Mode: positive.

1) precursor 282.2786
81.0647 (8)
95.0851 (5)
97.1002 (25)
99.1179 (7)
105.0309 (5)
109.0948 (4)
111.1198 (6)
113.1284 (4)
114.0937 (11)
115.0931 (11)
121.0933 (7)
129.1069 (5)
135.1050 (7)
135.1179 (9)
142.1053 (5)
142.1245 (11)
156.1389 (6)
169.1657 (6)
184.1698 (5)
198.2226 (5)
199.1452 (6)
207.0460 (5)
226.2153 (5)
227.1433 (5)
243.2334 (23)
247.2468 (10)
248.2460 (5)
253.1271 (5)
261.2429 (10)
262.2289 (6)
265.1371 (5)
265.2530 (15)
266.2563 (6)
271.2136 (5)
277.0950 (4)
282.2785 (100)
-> Ion formula probably C18H36NO+. RT = 7.1 min

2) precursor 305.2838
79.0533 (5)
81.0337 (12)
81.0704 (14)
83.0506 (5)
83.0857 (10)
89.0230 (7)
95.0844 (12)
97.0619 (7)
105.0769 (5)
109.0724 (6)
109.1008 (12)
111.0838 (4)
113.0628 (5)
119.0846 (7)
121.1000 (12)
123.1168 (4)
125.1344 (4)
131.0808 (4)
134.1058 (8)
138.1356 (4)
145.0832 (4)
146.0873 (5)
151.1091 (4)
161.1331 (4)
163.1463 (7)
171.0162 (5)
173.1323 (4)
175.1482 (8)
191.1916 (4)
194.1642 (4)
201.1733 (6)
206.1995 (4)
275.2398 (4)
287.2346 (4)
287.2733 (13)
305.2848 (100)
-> Ion formula C21H37O+; adduct and structure open. RT = 7.2 min

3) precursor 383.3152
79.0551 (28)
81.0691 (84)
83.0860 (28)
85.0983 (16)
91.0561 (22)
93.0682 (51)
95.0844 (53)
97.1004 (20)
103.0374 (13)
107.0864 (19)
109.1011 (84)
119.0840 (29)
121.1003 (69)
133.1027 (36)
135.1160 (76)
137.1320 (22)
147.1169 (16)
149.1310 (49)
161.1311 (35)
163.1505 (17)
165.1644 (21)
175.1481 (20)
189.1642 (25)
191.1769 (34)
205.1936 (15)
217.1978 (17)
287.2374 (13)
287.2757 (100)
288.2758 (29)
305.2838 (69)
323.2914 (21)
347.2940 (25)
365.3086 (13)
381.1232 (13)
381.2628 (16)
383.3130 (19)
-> C23H43O4+; most likely C23H42O4 as [M+H]+. No structure assigned. Likely class: Fatty Acyls. A better scan would help confirm this. Estimated probability 0.87. RT = 7.2 min.
Structure candidates for C23H42O4 [M+H]+, most likely first: 2,4-dihydroxyhenicosa-12,15-dienyl acetate, CCCCCC=CCC=CCCCCCCCC(O)CC(O)COC(C)=O: 0.33; none of these: 0.67
Peak formulas, by exact mass: 383.3130 C23H43O4+ (precursor); 347.2940 C23H39O2+ (2 H2O lost); 305.2838 C21H37O+ (C2H6O3 lost); 287.2374 C20H31O+ (C3H12O3 lost); 189.1642 C14H21+; 175.1481 C13H19+; 165.1644 C12H21+; 147.1169 C11H15+; 137.1320 C10H17+; 135.1160 C10H15+; 121.1003 C9H13+; 109.1011 C8H13+; 97.1004 C7H13+; 95.0844 C7H11+; 83.0860 C6H11+; 81.0691 C6H9+; 79.0551 C6H7+

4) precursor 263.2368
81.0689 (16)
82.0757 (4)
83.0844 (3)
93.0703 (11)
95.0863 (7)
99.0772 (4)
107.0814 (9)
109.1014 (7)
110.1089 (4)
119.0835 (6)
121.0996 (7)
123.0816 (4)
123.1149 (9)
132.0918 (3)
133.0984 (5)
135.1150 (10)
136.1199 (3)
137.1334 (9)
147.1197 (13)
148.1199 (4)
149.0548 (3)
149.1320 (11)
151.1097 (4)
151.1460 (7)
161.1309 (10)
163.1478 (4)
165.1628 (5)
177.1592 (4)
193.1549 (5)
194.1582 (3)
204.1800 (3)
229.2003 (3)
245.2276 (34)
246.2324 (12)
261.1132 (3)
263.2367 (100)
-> Ion formula C18H31O+; adduct and structure open. A better scan would help confirm this. RT = 7.2 min

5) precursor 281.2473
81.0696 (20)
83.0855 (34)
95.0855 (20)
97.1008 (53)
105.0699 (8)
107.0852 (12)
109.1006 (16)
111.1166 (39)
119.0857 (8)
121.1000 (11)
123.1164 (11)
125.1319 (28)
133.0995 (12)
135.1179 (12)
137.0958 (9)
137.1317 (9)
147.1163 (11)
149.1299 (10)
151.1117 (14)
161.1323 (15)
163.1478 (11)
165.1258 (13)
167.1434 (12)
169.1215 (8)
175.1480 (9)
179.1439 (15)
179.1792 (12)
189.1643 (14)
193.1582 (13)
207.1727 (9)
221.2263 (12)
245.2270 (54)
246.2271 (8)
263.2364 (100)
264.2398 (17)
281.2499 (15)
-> C18H33O2+; most likely C18H32O2 as [M+H]+. No structure assigned. Estimated probability 0.84. RT = 7.2 min.
Peak formulas, by exact mass: 281.2499 C18H33O2+ (precursor); 263.2364 C18H31O+ (H2O lost); 245.2270 C18H29+ (2 H2O lost); 221.2263 C16H29+ (C2H4O2 lost); 193.1582 C13H21O+ (C5H12O lost); 179.1792 C13H23+; 169.1215 C10H17O2+; 167.1434 C11H19O+; 163.1478 C12H19+; 151.1117 C10H15O+; 147.1163 C11H15+; 137.1317 C10H17+; 137.0958 C9H13O+; 125.1319 C9H17+; 123.1164 C9H15+; 119.0857 C9H11+; 111.1166 C8H15+; 109.1006 C8H13+; 107.0852 C8H11+; 105.0699 C8H9+; 97.1008 C7H13+; 95.0855 C7H11+; 83.0855 C6H11+; 81.0696 C6H9+

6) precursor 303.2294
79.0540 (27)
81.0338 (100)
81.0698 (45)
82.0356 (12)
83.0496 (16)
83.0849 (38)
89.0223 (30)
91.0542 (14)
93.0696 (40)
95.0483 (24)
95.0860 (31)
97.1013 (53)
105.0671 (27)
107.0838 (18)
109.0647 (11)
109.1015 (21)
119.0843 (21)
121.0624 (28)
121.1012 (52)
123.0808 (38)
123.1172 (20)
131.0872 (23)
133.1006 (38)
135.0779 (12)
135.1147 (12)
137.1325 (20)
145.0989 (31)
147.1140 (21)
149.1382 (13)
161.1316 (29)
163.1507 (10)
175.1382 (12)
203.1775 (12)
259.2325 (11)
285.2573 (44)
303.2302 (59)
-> Ion formula probably C18H32NaO2+. Estimated probability 0.78. RT = 7.2 min.
Peak formulas, by exact mass: 303.2302 C18H32NaO2+ (precursor); 161.1316 C12H17+; 137.1325 C10H17+; 135.0779 C7H12NaO+; 133.1006 C10H13+; 123.1172 C9H15+; 123.0808 C8H11O+; 121.1012 C9H13+; 121.0624 C6H10NaO+; 109.1015 C8H13+; 109.0647 C7H9O+; 97.1013 C7H13+; 95.0860 C7H11+; 95.0483 C6H7O+; 93.0696 C7H9+; 91.0542 C7H7+; 83.0849 C6H11+; 83.0496 C5H7O+; 81.0698 C6H9+; 81.0338 C5H5O+; 79.0540 C6H7+

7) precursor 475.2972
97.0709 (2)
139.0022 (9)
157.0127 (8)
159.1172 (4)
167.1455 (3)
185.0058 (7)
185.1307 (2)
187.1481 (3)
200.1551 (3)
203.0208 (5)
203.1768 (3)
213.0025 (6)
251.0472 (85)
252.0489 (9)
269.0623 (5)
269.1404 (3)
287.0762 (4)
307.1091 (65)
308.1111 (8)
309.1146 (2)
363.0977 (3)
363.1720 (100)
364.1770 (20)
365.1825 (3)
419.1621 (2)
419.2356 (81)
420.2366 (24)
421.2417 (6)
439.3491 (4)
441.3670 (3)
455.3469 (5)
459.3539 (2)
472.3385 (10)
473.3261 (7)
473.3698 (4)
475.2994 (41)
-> C28H44O4P+; most likely C28H43O4P as [M+H]+. No structure assigned. Likely class: Organic phosphoric acids and derivatives. Estimated probability 0.86. RT = 7.2 min.
Structure candidates for C28H43O4P [M+H]+, most likely first: bis(2,4-ditert-butylphenyl) hydrogen phosphate, CC(C)(C)c1ccc(OP(=O)(O)Oc2ccc(C(C)(C)C)cc2C(C)(C)C)c(C(C)(C)C)c1: 0.30; bis(2,6-ditert-butylphenyl) hydrogen phosphate, CC(C)(C)c1cccc(C(C)(C)C)c1OP(=O)(O)Oc1c(C(C)(C)C)cccc1C(C)(C)C: 0.07; CC(C)(C)CC(C)(C)c1ccc(OP(=O)(O)Oc2ccc(C(C)(C)CC(C)(C)C)cc2)cc1: 0.04; bis(3,5-ditert-butylphenyl) hydrogen phosphate, CC(C)(C)c1cc(OP(=O)(O)Oc2cc(C(C)(C)C)cc(C(C)(C)C)c2)cc(C(C)(C)C)c1: 0.03; none of these: 0.56
Peak formulas, by exact mass: 475.2994 C28H44O4P+ (precursor); 363.1720 C20H28O4P+; 307.1091 C16H20O4P+; 251.0472 C12H12O4P+; 159.1172 C12H15+

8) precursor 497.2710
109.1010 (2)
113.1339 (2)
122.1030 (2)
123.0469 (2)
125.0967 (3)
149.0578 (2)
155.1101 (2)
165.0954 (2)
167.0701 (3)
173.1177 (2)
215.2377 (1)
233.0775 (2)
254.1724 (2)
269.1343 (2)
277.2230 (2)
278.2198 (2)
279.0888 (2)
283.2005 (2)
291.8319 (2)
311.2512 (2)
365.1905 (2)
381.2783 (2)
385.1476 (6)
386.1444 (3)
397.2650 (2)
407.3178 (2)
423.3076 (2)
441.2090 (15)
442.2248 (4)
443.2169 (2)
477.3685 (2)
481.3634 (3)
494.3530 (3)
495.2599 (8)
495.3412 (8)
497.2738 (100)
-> Losses from the precursor: C4H8 to 441.2090. Low-mass fragments fit 167.0701 C9H11O3+, 109.1010 C8H13+. RT = 7.3 min

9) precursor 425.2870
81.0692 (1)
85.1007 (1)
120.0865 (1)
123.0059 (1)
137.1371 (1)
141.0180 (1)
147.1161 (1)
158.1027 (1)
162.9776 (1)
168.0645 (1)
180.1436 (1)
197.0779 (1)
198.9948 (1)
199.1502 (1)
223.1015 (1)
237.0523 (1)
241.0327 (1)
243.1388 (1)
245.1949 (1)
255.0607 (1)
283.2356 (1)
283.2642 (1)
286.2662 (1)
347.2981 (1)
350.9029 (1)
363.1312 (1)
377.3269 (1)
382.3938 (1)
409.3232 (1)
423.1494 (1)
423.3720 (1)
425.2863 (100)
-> Ion formula probably C22H42NaO6+. A better scan would help confirm this. RT = 7.3 min

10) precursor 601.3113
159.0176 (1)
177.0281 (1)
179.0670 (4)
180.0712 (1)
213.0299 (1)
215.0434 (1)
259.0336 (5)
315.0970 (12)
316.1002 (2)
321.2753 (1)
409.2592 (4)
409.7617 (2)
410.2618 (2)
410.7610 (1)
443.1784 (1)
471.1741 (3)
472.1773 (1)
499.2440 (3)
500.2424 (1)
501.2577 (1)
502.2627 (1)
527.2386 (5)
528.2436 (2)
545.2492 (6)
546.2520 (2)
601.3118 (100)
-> C28H51NaO10P+; most likely C28H51O10P as [M+Na]+. No structure assigned. Estimated probability 0.82. RT = 7.3 min.
Peak formulas, by exact mass: 601.3118 C28H51NaO10P+ (precursor); 545.2492 C24H43NaO10P+ (C4H8 lost); 527.2386 C24H41NaO9P+ (C4H10O lost); 501.2577 C23H43NaO8P+; 499.2440 C25H40O8P+; 471.1741 C20H33NaO9P+; 321.2753 C19H38NaO2+; 315.0970 C12H21NaO6P+; 259.0336 C8H13NaO6P+; 215.0434 C7H13NaO4P+; 179.0670 C8H12NaO3+; 177.0281 C4H11NaO4P+; 159.0176 C4H9NaO3P+

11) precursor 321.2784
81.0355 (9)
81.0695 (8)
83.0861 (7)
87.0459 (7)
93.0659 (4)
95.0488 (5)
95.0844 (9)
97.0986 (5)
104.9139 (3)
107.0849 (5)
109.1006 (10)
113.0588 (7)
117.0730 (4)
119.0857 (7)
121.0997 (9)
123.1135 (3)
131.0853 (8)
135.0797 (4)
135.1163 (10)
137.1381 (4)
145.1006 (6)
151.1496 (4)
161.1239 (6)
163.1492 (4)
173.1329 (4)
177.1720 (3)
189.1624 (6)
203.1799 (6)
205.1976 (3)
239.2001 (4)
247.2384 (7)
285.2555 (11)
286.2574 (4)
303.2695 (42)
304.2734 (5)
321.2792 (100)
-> Ion formula C21H37O2+; adduct and structure open. RT = 7.3 min

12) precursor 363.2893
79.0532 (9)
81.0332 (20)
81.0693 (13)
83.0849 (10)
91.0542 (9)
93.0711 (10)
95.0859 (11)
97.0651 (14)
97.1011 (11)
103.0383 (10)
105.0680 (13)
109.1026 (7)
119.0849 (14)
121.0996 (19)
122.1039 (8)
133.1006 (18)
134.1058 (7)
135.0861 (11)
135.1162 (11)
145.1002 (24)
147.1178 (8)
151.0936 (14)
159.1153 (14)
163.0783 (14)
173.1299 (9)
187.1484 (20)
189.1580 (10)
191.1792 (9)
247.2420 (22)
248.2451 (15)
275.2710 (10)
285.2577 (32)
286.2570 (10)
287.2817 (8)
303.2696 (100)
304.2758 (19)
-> Ion formula C23H39O3+; adduct and structure open. Estimated probability 0.97. RT = 7.3 min.
Peak formulas, by exact mass: 285.2577 C21H33+ (C2H6O3 lost); 247.2420 C18H31+; 191.1792 C14H23+; 187.1484 C14H19+; 145.1002 C11H13+; 135.1162 C10H15+; 133.1006 C10H13+; 119.0849 C9H11+; 103.0383 C4H7O3+; 97.1011 C7H13+; 97.0651 C6H9O+; 95.0859 C7H11+; 91.0542 C7H7+; 83.0849 C6H11+; 81.0693 C6H9+; 81.0332 C5H5O+; 79.0532 C6H7+

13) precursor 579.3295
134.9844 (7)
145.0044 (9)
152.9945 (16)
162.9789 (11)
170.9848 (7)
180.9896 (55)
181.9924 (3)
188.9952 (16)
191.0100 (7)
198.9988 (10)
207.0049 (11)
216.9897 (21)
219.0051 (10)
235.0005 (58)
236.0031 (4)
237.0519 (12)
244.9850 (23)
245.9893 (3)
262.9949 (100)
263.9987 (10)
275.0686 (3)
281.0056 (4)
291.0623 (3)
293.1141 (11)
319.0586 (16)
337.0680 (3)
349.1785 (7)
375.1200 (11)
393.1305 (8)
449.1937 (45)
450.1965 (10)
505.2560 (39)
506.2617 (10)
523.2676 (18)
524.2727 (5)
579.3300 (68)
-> Ion formula probably C28H52O10P+. Estimated probability 0.67. RT = 7.4 min.
Peak formulas, by exact mass: 579.3300 C28H52O10P+ (precursor); 505.2560 C24H42O9P+ (C4H10O lost); 449.1937 C20H34O9P+; 393.1305 C16H26O9P+; 293.1141 C12H22O6P+; 262.9949 C8H8O8P+; 244.9850 C8H6O7P+; 237.0519 C8H14O6P+; 235.0005 C7H8O7P+; 219.0051 C7H8O6P+; 216.9897 C7H6O6P+; 207.0049 C6H8O6P+; 191.0100 C6H8O5P+; 188.9952 C6H6O5P+; 180.9896 C4H6O6P+; 170.9848 C6H4O4P+; 162.9789 C4H4O5P+; 152.9945 C3H6O5P+; 145.0044 C5H6O3P+; 134.9844 C3H4O4P+

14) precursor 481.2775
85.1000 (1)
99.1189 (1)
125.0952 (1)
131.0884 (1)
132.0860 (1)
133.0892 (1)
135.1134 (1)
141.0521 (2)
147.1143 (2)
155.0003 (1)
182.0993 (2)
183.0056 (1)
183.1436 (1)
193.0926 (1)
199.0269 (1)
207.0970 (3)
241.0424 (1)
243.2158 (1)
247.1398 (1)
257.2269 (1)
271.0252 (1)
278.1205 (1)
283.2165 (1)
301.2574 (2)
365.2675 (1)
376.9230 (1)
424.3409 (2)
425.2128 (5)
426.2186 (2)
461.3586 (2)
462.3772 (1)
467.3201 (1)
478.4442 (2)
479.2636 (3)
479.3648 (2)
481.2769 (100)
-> Ion formula C24H42NaO8+; adduct and structure open. This ion alone may not settle the call. RT = 7.4 min

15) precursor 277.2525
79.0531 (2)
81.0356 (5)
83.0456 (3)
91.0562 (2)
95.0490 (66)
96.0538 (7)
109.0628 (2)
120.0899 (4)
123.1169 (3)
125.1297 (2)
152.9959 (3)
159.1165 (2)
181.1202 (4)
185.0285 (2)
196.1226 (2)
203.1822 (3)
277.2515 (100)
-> Ion formula probably C19H33O+. A better scan would help confirm this. Estimated probability 0.82. RT = 7.4 min.
Peak formulas, by exact mass: 277.2515 C19H33O+ (precursor); 123.1169 C9H15+; 95.0490 C6H7O+

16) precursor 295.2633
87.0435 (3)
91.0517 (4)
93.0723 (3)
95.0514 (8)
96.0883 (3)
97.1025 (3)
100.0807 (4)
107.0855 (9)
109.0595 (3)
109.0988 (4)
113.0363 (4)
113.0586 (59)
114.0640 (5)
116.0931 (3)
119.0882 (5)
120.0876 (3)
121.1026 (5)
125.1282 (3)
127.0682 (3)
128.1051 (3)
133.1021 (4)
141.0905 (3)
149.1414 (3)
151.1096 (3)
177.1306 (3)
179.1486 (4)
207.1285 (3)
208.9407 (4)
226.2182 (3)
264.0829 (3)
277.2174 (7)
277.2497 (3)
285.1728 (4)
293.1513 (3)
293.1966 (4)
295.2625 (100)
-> Ion formula C19H35O2+; adduct and structure open. A better scan would help confirm this. Estimated probability 0.98. RT = 7.4 min.
Peak formulas, by exact mass: 295.2625 C19H35O2+ (precursor); 141.0905 C8H13O2+; 113.0586 C6H9O2+; 107.0855 C8H11+; 87.0435 C4H7O2+

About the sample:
Source: Homo sapiens
Instrument: maXis
Study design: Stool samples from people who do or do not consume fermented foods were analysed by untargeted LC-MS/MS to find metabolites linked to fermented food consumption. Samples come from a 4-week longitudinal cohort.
Material: feces
Study: Danone fermentation study
